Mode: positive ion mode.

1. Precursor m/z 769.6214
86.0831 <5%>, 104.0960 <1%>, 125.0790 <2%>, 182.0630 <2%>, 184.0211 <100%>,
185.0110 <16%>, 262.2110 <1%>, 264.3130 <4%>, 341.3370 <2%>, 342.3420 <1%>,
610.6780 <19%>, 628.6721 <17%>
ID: Composition C44H86N2O6P+; not identified further. A better scan would help confirm this. Some main peaks are unassigned, so the spectrum may be mixed. Elutes at 29.3 min.

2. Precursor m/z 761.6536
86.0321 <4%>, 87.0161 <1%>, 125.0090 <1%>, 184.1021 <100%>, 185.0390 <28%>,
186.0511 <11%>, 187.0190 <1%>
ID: Tentative composition C43H90N2O6P+. A better scan would help confirm this. Elutes at 29.3 min.

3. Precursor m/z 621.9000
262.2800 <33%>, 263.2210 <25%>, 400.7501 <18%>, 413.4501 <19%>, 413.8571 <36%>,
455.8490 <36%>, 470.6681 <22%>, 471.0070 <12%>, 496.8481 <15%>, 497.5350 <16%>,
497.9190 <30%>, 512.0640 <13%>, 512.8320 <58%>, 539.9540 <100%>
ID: Likely inorganic or metal-containing ion. Elutes at 29.3 min.

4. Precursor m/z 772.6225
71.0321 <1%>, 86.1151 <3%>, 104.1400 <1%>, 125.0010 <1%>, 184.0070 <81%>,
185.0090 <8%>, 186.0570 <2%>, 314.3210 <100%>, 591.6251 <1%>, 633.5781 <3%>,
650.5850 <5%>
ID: Tentative composition C44H87NO7P+. Elutes at 29.3 min.

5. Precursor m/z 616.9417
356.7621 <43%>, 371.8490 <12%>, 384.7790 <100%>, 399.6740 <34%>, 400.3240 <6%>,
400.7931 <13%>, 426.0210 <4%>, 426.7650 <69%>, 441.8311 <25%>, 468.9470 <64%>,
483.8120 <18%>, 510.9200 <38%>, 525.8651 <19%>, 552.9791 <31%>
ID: Likely inorganic or metal-containing ion. Elutes at 29.4 min.

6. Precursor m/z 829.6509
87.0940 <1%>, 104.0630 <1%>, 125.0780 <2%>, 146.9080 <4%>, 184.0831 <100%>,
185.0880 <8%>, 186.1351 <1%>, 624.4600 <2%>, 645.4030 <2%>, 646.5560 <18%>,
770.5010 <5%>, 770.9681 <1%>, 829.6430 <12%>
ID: Tentative composition C47H91NO8P+. What was isolated is the M+1 isotope of that ion. Elutes at 29.4 min.

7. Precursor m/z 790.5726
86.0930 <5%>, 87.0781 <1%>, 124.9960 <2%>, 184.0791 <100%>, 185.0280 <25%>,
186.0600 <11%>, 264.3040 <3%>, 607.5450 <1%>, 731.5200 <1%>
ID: Tentative composition C46H81NO7P+. A better scan would help confirm this. Some main peaks are unassigned, so the spectrum may be mixed. Elutes at 29.4 min.

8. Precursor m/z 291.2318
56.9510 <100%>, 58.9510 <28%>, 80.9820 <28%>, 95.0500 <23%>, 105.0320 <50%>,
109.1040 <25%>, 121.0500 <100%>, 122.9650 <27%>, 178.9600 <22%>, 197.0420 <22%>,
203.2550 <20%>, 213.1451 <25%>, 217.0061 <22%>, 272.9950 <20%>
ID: Tentative composition C19H31O2+. Some main peaks are unassigned, so the spectrum may be mixed. Elutes at 29.5 min.

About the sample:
Sample origin: Homo sapiens
Instrument: Orbitrap Eclipse
Method: MS/MS in quadrupole linear ion trap
Material: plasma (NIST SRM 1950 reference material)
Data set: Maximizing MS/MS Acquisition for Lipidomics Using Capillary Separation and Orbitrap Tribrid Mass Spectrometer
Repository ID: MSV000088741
